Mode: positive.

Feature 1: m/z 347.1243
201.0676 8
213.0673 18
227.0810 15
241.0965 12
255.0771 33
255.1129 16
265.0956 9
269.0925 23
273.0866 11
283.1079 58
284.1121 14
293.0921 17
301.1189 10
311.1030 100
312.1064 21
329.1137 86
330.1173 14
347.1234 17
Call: Likely formula C17H18N2O6 ([M+H]+, ion C17H19N2O6+). (p = 0.86). Observed at 3.5 min.
Candidates for C17H18N2O6 [M+H]+, with the chance of each: O=Cc1cc(CCC(=O)O)c(Cc2[nH]c(C=O)cc2CCC(=O)O)[nH]1: 20% | something else: 80%
Peak formulas, by exact mass: 227.0810: C13H11N2O2+ | 241.0965: C14H13N2O2+ | 255.0771: C14H11N2O3+ | 255.1129: C15H15N2O2+ | 265.0956: C16H13N2O2+ | 269.0925: C15H13N2O3+ | 273.0866: C14H13N2O4+ | 283.1079: C16H15N2O3+ | 293.0921: C17H13N2O3+ | 301.1189: C16H17N2O4+ | 311.1030: C17H15N2O4+ | 329.1137: C17H17N2O5+ | 347.1234: precursor

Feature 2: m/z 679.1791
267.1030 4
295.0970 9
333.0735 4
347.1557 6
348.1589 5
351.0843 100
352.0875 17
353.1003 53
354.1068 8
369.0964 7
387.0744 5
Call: Best ion formula, uncertain: C36H32NaO12+. (p = 0.58). Observed at 3.5 min.
Peak formulas, by exact mass: 295.0970: C18H15O4+ | 333.0735: C18H14NaO5+ | 369.0964: C20H17O7+

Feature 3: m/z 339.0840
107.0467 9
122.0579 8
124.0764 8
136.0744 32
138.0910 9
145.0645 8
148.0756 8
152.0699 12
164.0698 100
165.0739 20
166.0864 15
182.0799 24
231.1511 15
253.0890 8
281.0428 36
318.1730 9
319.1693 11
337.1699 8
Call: Composition C17H16NaO6+; not identified further. This ion alone may not settle the call. Much of the strong signal is not assigned to this ion. Observed at 3.6 min.

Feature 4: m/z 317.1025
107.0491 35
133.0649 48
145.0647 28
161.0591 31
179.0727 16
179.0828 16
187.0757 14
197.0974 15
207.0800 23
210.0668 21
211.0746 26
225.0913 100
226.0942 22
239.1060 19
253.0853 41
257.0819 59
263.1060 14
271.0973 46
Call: Likely formula C17H16O6 ([M+H]+, ion C17H17O6+). (p = 0.81). Observed at 3.6 min.
Peak formulas, by exact mass: 107.0491: C7H7O+ | 133.0649: C9H9O+ | 145.0647: C10H9O+ | 161.0591: C10H9O2+ | 187.0757: C12H11O2+ | 207.0800: C15H11O+ | 210.0668: C14H10O2+• | 211.0746: C14H11O2+ | 225.0913: C15H13O2+ | 239.1060: C16H15O2+ | 253.0853: C16H13O3+ | 271.0973: C16H15O4+

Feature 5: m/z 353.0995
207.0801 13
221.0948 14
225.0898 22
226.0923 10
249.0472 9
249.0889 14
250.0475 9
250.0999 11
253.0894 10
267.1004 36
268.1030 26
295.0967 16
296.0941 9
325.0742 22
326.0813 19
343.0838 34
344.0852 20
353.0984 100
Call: Best ion formula, uncertain: C18H18NaO6+. This scan alone may not settle the call. Observed at 3.7 min.

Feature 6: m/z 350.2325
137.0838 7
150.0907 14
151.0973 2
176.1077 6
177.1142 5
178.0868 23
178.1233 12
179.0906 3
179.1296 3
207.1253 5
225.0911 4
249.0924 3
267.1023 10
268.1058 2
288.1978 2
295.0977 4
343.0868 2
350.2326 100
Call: Best ion formula, uncertain: C20H32NO4+. (p = 0.68). Observed at 3.8 min.
Peak formulas, by exact mass: 137.0838: C8H11NO+• | 150.0907: C9H12NO+ | 151.0973: C6H15O4+ | 176.1077: C11H14NO+ | 178.0868: C10H12NO2+ | 178.1233: C11H16NO+ | 207.1253: C12H17NO2+• | 350.2326: precursor

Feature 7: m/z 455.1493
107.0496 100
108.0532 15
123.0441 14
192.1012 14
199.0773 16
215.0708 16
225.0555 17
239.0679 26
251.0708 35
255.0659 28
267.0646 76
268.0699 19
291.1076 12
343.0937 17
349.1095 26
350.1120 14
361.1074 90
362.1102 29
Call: Likely formula C28H22O6 ([M+H]+, ion C28H23O6+). (p = 0.97). Observed at 3.8 min.
Candidates for C28H22O6 [M+H]+, with the chance of each: Ampelopsin F, Oc1ccc(C2c3c(O)cc(O)cc3C3c4c(O)cc(O)cc4C2C3c2ccc(O)cc2)cc1: 12% | Oc1ccc(CC2=C(c3cc(O)cc(O)c3)C(c3ccc(O)cc3)c3c(O)cc(O)cc32)cc1: 7% | Pallidol, Oc1ccc(C2c3c(O)cc(O)cc3C3C(c4ccc(O)cc4)c4c(O)cc(O)cc4C23)cc1: 4% | Ampelopsin D, Oc1ccc(C=C2c3cc(O)cc(O)c3C(c3cc(O)cc(O)c3)C2c2ccc(O)cc2)cc1: 3% | something else: 74%
Peak formulas, by exact mass: 107.0496: C7H7O+ | 123.0441: C7H7O2+ | 215.0708: C13H11O3+ | 225.0555: C14H9O3+ | 251.0708: C16H11O3+ | 255.0659: C15H11O4+ | 267.0646: C16H11O4+ | 361.1074: C22H17O5+

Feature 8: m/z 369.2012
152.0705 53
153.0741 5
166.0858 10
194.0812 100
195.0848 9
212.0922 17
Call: Formula candidates: C18H29N2O6+ (68% of fragment height). Small ions: 152.0705 C8H10NO2+. Observed at 3.9 min.

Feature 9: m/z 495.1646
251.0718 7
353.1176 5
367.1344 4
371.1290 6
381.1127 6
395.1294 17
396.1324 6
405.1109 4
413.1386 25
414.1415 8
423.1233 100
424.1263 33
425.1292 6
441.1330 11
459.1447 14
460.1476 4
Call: Best ion formula, uncertain: C27H27O9+. (p = 0.52). Observed at 3.9 min.
Peak formulas, by exact mass: 353.1176: C24H17O3+ | 367.1344: C25H19O3+ | 371.1290: C24H19O4+ | 381.1127: C25H17O4+ | 405.1109: C27H17O4+ | 413.1386: C26H21O5+ | 423.1233: C27H19O5+ | 441.1330: C27H21O6+ | 459.1447: C27H23O7+

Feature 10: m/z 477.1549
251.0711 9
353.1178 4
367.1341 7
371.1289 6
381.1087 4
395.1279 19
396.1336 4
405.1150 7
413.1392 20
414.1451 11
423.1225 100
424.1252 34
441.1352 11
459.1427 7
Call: Likely formula C27H24O8 ([M+H]+, ion C27H25O8+). (p = 0.87). Observed at 3.9 min.
Peak formulas, by exact mass: 251.0711: C16H11O3+ | 353.1178: C24H17O3+ | 367.1341: C25H19O3+ | 371.1289: C24H19O4+ | 395.1279: C26H19O4+ | 413.1392: C26H21O5+ | 414.1451: C26H22O5+• | 423.1225: C27H19O5+ | 459.1427: C27H23O7+

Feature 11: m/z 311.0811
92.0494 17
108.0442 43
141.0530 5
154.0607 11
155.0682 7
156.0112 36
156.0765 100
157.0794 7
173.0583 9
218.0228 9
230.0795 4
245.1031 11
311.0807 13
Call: Likely Sulfadimethoxine, COc1cc(NS(=O)(=O)c2ccc(N)cc2)nc(OC)n1 (C12H14N4O4S, [M+H]+). (p = 0.79). Observed at 3.9 min.
Candidates for C12H14N4O4S [M+H]+, with the chance of each: Sulfadimethoxine, COc1cc(NS(=O)(=O)c2ccc(N)cc2)nc(OC)n1: 79% | sulphamoprine, COc1cc(OC)nc(NS(=O)(=O)c2ccc(N)cc2)n1: 9% | Sulfadoxine, COc1ncnc(NS(=O)(=O)c2ccc(N)cc2)c1OC: 5% | something else: 7%
Peak formulas, by exact mass: 92.0494: C6H6N+ (piece *c1ccc(N)cc1) | 108.0442: C6H6NO+ | 154.0607: C6H8N3O2+ (piece *Nc1cc(OC)nc(OC)n1) | 156.0112: C6H6NO2S+ (piece *S(=O)(=O)c1ccc(N)cc1) | 156.0765: C6H10N3O2+ (piece *Nc1cc(OC)nc(OC)n1) | 218.0228: C6H8N3O4S+ (piece *S(=O)(=O)Nc1cc(OC)nc(OC)n1) | 245.1031: C12H13N4O2+ | 311.0807: precursor

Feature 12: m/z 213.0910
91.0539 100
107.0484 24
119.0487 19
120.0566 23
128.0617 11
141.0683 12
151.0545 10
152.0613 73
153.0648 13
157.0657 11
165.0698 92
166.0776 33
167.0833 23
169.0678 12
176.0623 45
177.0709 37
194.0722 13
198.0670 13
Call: Likely formula C14H12O2 ([M+H]+, ion C14H13O2+). (p = 0.90). Observed at 3.9 min.
Candidates for C14H12O2 [M+H]+, with the chance of each: 3-[(E)-2-(4-hydroxyphenyl)ethenyl]phenol, Oc1ccc(C=Cc2cccc(O)c2)cc1: 8% | stilbene-4,4'-diol, Oc1ccc(C=Cc2ccc(O)cc2)cc1: 7% | something else: 85%
Peak formulas, by exact mass: 91.0539: C7H7+ | 107.0484: C7H7O+ | 119.0487: C8H7O+ | 120.0566: C8H8O+• | 128.0617: C10H8+• | 151.0545: C12H7+ | 152.0613: C12H8+• | 165.0698: C13H9+ | 166.0776: C13H10+• | 176.0623: C14H8+• | 194.0722: C14H10O+• | 198.0670: C13H10O2+•

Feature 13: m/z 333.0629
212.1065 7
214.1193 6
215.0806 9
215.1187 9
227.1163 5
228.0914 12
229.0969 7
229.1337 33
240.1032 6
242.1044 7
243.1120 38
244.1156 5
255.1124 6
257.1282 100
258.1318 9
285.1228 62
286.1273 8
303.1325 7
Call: Composition C12H14N4NaO4S+; not identified further. This ion alone may not settle the call. Much of the strong signal is not assigned to this ion. Observed at 3.9 min.

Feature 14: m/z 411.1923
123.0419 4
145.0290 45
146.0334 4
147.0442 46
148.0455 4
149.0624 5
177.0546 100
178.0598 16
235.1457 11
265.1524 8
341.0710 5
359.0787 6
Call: Likely COc1cc(C=CC(=O)NCCCCNC(=O)C=Cc2ccc(O)cc2)ccc1O (C23H26N2O5, [M+H]+). This scan alone may not settle the call. (p = 0.74). Observed at 4.1 min.
Candidates for C23H26N2O5 [M+H]+, with the chance of each: COc1cc(C=CC(=O)NCCCCNC(=O)C=Cc2ccc(O)cc2)ccc1O: 74% | something else: 26%
Peak formulas, by exact mass: 145.0290: C9H5O2+ | 147.0442: C9H7O2+ coumaroyl acylium | 177.0546: C10H9O3+ feruloyl acylium

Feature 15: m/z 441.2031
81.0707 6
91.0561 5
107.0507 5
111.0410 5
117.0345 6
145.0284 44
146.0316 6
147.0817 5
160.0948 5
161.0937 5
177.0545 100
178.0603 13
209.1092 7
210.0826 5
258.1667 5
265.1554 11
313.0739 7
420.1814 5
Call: Likely Diferuloyl putrescine, COc1cc(C=CC(=O)NCCCCNC(=O)C=Cc2ccc(O)c(OC)c2)ccc1O or a close isomer (C24H28N2O6, [M+H]+). This scan alone may not settle the call. (p = 0.76). Observed at 4.1 min.
Candidates for C24H28N2O6 [M+H]+, with the chance of each: Diferuloyl putrescine, COc1cc(C=CC(=O)NCCCCNC(=O)C=Cc2ccc(O)c(OC)c2)ccc1O: 42% | COc1cc(C=CC(=O)N(CCCCN)C(=O)C=Cc2ccc(O)c(OC)c2)ccc1O: 8% | COc1cc(C=CC(=O)C(N)CCC(N)C(=O)C=Cc2ccc(O)c(OC)c2)ccc1O: 3% | something else: 47%
Peak formulas, by exact mass: 81.0707: C6H9+ | 145.0284: C9H5O2+ | 177.0545: C10H9O3+ | 265.1554: C14H21N2O3+

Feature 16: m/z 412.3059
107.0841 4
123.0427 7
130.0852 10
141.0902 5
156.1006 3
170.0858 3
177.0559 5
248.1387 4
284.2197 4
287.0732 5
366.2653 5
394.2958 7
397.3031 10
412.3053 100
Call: Best ion formula, uncertain: C23H42NO5+. Observed at 4.2 min.

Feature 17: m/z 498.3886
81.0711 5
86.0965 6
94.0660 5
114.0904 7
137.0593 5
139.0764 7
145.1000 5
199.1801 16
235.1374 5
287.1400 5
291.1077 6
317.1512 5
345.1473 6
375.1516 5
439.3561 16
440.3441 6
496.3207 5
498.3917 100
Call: Small ions: 86.0965 C5H12N+. Commonly read as 86.0965 (leucine or isoleucine immonium), though other structures fit. Observed at 4.2 min.

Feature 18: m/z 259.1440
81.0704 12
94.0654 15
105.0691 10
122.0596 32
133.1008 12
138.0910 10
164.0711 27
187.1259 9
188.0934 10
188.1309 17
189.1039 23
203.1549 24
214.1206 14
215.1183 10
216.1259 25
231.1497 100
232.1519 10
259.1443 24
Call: Best ion formula, uncertain: C15H19N2O2+. (p = 0.60). Observed at 4.2 min.
Peak formulas, by exact mass: 81.0704: C6H9+ | 94.0654: C6H8N+ | 105.0691: C8H9+ | 122.0596: C7H8NO+ | 133.1008: C10H13+ | 138.0910: C8H12NO+ | 164.0711: C9H10NO2+ | 188.1309: C12H16N2+• | 203.1549: C13H19N2+ | 215.1183: C13H15N2O+ | 216.1259: C13H16N2O+• | 231.1497: C14H19N2O+ | 259.1443: precursor

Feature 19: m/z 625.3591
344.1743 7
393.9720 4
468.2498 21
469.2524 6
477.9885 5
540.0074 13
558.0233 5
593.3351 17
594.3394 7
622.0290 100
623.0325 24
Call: Composition C34H49N4O7+; not identified further. This scan alone may not settle the call. Much of the strong signal is not assigned to this ion. Observed at 4.3 min.

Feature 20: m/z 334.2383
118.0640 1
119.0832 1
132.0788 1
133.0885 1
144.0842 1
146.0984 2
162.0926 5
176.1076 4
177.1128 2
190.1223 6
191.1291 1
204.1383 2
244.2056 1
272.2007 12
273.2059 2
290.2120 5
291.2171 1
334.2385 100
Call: Likely formula C20H31NO3 ([M+H]+, ion C20H32NO3+). (p = 0.86). Observed at 4.3 min.
Peak formulas, by exact mass: 118.0640: C8H8N+ | 176.1076: C11H14NO+ | 190.1223: C12H16NO+ | 204.1383: C13H18NO+ | 244.2056: C17H26N+ | 272.2007: C18H26NO+ | 290.2120: C18H28NO2+ | 334.2385: precursor

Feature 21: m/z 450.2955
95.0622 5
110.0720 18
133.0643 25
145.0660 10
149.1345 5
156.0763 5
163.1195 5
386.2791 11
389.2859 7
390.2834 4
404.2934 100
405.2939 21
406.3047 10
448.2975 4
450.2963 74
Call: Best ion formula, uncertain: C24H40N3O5+. This scan alone may not settle the call. Observed at 4.5 min.

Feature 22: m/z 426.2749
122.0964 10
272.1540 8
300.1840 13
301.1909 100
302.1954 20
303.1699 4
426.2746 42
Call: Best ion formula, uncertain: C25H36N3O3+. (p = 0.69). Observed at 4.5 min.
Peak formulas, by exact mass: 122.0964: C8H12N+ | 300.1840: C18H24N2O2+• | 301.1909: C18H25N2O2+ | 303.1699: C17H23N2O3+ | 426.2746: precursor

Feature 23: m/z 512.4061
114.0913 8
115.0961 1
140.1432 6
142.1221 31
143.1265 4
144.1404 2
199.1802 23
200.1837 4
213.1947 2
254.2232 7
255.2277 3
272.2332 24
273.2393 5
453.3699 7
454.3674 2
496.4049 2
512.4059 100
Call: Formula candidates: C28H54N3O5+ (68% of fragment height). Small ions: 140.1432 C9H18N+, 114.0913 C6H12NO+. Observed at 4.5 min.

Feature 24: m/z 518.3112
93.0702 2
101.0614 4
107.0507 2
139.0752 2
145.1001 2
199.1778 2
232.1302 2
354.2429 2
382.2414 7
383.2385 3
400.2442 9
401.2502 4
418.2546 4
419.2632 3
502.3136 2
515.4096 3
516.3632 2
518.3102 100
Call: Small ions: 145.1001 C11H13+, 93.0702 C7H9+. Observed at 4.6 min.

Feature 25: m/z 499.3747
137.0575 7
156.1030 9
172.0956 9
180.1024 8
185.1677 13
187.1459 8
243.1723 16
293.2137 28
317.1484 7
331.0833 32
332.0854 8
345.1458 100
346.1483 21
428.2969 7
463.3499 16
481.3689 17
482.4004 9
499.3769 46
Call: Composition C27H51N2O6+; not identified further. This scan alone may not settle the call. Much of the strong signal is not assigned to this ion. Observed at 4.6 min.

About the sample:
Source: Ceratotherium simum simum
Mass spectrometer: maXis
Preparation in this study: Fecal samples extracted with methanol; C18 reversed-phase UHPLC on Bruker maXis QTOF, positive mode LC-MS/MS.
Extract: methanol
Material: feces
Method: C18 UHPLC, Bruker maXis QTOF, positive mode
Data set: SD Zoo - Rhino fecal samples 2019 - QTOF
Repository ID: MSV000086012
